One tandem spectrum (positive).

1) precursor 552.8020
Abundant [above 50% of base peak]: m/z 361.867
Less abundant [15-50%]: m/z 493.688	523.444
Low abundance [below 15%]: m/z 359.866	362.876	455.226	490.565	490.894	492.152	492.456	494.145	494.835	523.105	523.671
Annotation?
Likely inorganic or metal-containing ion. Retention 1108 s.

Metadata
Organism or sample type: Fungi
MS platform: amaZon X
Preparation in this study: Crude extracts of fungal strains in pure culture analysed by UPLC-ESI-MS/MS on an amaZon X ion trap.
This injection: method: UPLC-ESI-MS/MS, amaZon X; setting: root endosphere isolate; material: crude extract of pure fungal culture
Study: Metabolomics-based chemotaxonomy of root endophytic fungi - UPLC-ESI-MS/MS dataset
